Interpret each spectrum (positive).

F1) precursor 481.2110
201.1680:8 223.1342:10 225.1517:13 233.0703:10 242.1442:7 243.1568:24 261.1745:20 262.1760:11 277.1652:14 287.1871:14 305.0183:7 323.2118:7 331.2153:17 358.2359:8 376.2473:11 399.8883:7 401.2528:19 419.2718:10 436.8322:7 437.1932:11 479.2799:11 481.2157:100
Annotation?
Precursor loses SO3 to 401.2528. Elutes at 6.2 min.

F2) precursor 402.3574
131.1053:4[C7H15O2+] 151.0947:3 257.2098:7[C15H29O3+] 263.9983:6 283.1599:4 283.2643:100[C18H35O2+] 284.2660:16 285.2736:8 289.0307:5 293.1978:3 300.1564:3 301.1809:4 301.2084:5 306.2377:4 320.2224:6 320.2903:12 323.2012:5 329.3232:4 331.1502:6 351.1729:4 400.3427:68 402.3556:60[precursor]
Annotation?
Ion formula probably C23H48NO4+. Elutes at 6.1 min.

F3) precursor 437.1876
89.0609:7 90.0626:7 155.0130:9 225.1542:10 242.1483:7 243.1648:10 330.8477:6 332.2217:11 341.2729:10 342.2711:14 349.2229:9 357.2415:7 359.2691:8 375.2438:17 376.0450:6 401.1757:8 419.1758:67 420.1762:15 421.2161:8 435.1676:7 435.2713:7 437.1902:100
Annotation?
Precursor loses H2O to 419.1758. Fragments with one fitting formula: 89.0609 C4H9O2+. Elutes at 6.1 min.

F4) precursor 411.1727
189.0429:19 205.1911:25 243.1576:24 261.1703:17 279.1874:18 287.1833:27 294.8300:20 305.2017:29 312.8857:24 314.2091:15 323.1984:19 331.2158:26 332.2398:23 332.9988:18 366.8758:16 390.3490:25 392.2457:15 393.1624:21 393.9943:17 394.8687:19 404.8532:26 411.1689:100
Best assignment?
Precursor loses H2O to 393.1624, SO3 to 331.2158. Elutes at 6.1 min.

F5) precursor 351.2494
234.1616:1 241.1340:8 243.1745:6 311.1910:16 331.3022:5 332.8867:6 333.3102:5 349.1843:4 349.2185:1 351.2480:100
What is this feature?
The ion is C19H36NaO4+. This ion alone may not settle the call. Elutes at 6.8 min.

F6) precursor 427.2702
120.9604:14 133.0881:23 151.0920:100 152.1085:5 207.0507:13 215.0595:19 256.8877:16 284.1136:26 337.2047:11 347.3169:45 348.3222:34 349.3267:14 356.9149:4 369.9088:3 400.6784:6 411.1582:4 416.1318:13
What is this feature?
The ion is C20H43O7S+. This scan alone may not settle the call. Much of the strong signal is not assigned to this ion. Elutes at 7.1 min.

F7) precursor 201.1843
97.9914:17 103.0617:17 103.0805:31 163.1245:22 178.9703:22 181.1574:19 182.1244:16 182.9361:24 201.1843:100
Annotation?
Ion formula probably C12H25O2+. This scan alone may not settle the call. Elutes at 6.3 min.

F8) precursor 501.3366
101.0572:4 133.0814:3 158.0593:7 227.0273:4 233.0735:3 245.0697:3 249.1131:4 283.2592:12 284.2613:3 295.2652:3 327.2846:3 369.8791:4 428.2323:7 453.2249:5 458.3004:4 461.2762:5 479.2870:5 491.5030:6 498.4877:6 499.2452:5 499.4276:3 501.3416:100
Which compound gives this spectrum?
Ion formula probably C25H50NaO8+. This ion alone may not settle the call. Elutes at 6.7 min.

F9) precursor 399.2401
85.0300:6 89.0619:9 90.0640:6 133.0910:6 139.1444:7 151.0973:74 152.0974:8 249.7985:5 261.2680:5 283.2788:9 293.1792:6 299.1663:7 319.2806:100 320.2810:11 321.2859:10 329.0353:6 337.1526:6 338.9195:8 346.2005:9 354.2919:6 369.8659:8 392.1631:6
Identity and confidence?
Ion formula probably C18H39O7S+. This scan alone may not settle the call. Much of the strong signal is not assigned to this ion. Elutes at 6.1 min.

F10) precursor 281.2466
83.0829:20 95.0830:29 97.1033:34 107.0868:25[C8H11+] 111.1155:48[C8H15+] 113.0964:30[C7H13O+] 119.0816:26 124.1218:27 125.1363:20 125.1660:23 133.1021:43[C10H13+] 137.0935:19 139.1109:50[C9H15O+] 153.1652:39[C11H21+] 185.1491:21 195.1610:22 222.1925:21 245.2295:44[C18H29+] 246.2159:29 261.0822:20 263.2385:100[C18H31O+] 281.2457:51[precursor]
Annotation?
Tentatively the lipid FA 18:2 (C18H32O2, [M+H]+). Elutes at 7.3 min.

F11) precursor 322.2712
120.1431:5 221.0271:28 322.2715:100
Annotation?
Ion formula probably C20H36NO2+. This scan alone may not settle the call. Elutes at 6.8 min.

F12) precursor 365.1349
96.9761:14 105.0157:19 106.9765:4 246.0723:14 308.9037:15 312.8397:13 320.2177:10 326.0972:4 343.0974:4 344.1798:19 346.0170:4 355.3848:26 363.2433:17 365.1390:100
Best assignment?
The ion is C20H22NaO5+. This ion alone may not settle the call. Elutes at 6.1 min.

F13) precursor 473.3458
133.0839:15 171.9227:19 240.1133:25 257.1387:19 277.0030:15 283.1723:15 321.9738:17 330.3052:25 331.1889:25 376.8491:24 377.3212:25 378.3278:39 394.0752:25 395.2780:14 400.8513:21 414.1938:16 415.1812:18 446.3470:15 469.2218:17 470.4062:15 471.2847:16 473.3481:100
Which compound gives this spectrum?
Ion formula probably C24H50NaO7+. This ion alone may not settle the call. Much of the strong signal is not assigned to this ion. Elutes at 6.7 min.

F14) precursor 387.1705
136.9238:16 154.9322:10 172.9431:6 190.9501:18 191.0622:5[C13H7N2+] 191.9605:6 208.9668:8 233.8982:4 269.1622:7 271.1898:6 322.8712:8 324.3273:5 333.1375:11[C24H17N2+] 351.1498:13[C24H19N2O+] 353.1381:5 361.8655:6 366.1679:5 369.1589:100[C24H21N2O2+] 370.1624:33 371.1661:18 385.2866:4 387.1709:62[precursor]
Best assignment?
Ion formula probably C24H23N2O3+. Elutes at 6.2 min.
Possible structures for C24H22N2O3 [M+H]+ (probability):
0.13 CN1CCC23c4c5ccc(O)c4OC2c2nc4ccccc4cc2CC3(O)C1C5
0.87 not listed

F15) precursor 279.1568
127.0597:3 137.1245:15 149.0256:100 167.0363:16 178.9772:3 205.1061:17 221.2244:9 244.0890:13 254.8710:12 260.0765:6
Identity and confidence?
The ion is C16H23O4+. This scan alone may not settle the call. Much of the strong signal is not assigned to this ion. Elutes at 6.3 min.

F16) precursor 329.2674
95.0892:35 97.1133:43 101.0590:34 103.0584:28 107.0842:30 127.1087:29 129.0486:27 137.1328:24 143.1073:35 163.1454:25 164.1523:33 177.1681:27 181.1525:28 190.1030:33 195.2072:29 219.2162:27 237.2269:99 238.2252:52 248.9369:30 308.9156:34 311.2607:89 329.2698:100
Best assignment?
Ion formula probably C19H37O4+. Much of the strong signal is not assigned to this ion. Elutes at 6.7 min.

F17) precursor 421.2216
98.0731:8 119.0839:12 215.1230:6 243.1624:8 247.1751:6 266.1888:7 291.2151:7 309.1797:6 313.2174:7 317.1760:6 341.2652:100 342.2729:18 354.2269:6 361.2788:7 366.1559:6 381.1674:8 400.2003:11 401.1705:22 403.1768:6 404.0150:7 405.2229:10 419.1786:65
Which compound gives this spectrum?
Ion formula probably C18H38NaO7S+. This scan alone may not settle the call. Elutes at 6.2 min.

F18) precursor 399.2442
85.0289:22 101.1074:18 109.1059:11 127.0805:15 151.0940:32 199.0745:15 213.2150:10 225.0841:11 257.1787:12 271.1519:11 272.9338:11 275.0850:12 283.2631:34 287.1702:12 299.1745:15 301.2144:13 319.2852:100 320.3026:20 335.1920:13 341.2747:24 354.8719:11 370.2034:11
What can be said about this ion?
The ion is C18H39O7S+. This scan alone may not settle the call. Much of the strong signal is not assigned to this ion. Elutes at 6.1 min.

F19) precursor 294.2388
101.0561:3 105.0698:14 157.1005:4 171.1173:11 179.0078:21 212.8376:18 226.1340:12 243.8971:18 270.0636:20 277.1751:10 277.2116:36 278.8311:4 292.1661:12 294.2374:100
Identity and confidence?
Ion formula probably C16H33NNaO2+. This ion alone may not settle the call. Elutes at 6.1 min.

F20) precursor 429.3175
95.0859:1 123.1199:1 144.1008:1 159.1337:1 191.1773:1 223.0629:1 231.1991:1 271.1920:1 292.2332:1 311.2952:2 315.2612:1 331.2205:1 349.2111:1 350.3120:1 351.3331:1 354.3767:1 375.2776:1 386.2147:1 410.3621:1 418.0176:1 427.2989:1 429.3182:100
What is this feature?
The ion is C22H46NaO6+. This ion alone may not settle the call. Elutes at 6.7 min.

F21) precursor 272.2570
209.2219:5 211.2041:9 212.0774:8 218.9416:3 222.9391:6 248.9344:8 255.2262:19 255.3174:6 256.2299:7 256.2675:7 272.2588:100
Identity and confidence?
The ion is C16H34NO2+. This scan alone may not settle the call. Elutes at 6.1 min.

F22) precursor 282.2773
93.0689:3[C7H9+] 95.0860:4[C7H11+] 97.0640:3[C6H9O+] 97.1012:2[C7H13+] 109.0984:2 111.0803:2[C7H11O+] 111.1166:4[C8H15+] 114.0987:4 121.1002:2[C9H13+] 128.1059:5[C7H14NO+] 135.1191:6 139.1113:2[C9H15O+] 149.1321:4[C11H17+] 156.1358:4 166.1577:2[C11H20N+] 167.1792:2[C12H23+] 177.1647:2 191.1759:2 240.2662:2[C16H34N+] 247.2402:9[C18H31+] 265.2499:11[C18H33O+] 282.2786:100[precursor]
What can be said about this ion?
Tentatively the lipid FA 18:1 amide (C18H35NO, [M+H]+). Elutes at 7.2 min.

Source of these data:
Species: Homo sapiens
MS platform: maXis
Study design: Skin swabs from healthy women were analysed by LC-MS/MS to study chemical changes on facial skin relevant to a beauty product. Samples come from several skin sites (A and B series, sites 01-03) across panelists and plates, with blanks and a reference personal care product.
Run details: extract: ethanol-water 1:1; method: C18 reverse phase, ESI positive, maXis; material: facial skin swab; clinical group: healthy
Dataset: Shiseido skin samples
